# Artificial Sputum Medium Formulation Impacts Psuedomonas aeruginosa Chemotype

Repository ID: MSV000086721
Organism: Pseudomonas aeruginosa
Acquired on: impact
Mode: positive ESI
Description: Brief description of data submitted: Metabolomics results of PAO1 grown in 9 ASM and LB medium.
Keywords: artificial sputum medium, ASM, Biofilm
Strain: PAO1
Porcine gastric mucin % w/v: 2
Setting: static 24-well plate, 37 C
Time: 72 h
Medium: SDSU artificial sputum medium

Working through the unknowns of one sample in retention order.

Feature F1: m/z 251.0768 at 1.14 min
x:137.045, intensity:100, ann:C5H5N4O+
x:136.063, intensity:10, ann:C7H8N2O+•
x:138.049, intensity:10
x:131.949, intensity:8
x:169.923, intensity:8
x:169.870, intensity:7
x:110.036, intensity:5
x:170.920, intensity:5
x:177.910, intensity:5
x:107.051, intensity:5
x:112.994, intensity:5
x:160.982, intensity:5
Assignment: C10H11N4O4+; most likely C10H10N4O4 as [M+H]+. No structure assigned. (p = 0.90).
Possible structures (probability): O=c1[nH]cnc2c1ncn2C1OC(CO)=CC1O as [M+H]+, p=0.10; O=c1[nH]cnc2c1ncn2C1C=C(O)C(CO)O1 as [M+H]+ (in silico), p=0.05; Inosine, O=c1nc[nH]c2c1ncn2C1OC(CO)C(O)C1O as [M+H-H2O]+, p=0.03; not listed, p=0.82

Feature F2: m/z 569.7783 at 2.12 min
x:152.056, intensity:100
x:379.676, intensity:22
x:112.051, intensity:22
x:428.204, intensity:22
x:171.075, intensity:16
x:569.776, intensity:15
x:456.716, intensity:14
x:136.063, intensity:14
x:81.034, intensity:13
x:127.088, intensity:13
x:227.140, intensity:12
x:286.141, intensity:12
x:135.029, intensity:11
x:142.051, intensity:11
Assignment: Fragments with one fitting formula: 171.075 C7H11N2O3+, 81.034 C5H5O+.

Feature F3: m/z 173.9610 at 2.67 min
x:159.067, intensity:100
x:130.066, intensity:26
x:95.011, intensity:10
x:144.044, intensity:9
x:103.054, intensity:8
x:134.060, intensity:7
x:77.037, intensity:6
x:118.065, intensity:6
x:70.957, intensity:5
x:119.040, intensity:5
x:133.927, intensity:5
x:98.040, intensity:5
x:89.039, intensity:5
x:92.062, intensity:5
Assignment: No annotation.

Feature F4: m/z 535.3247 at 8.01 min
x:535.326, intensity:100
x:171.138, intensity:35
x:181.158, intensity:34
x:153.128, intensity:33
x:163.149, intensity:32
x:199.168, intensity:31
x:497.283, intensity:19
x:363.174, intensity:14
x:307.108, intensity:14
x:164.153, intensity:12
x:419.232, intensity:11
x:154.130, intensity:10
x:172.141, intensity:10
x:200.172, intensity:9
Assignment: Tentative composition C30H47O8+.

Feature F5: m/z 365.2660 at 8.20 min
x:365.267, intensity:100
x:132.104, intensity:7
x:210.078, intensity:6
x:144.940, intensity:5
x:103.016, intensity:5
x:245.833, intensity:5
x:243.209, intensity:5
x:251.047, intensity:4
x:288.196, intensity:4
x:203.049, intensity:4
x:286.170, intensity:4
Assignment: Tentative composition C20H38NaO4+. This ion alone may not settle the call.

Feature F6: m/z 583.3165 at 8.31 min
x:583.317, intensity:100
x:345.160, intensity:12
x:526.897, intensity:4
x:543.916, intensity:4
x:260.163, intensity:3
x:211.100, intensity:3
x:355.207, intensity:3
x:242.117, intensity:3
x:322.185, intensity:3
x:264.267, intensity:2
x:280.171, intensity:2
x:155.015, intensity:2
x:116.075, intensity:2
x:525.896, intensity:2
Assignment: Unassigned.

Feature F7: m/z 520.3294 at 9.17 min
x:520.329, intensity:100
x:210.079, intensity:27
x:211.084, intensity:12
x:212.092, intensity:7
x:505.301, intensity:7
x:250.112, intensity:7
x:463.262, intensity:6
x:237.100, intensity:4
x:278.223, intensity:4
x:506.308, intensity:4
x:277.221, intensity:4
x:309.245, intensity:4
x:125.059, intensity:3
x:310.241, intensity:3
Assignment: No annotation.
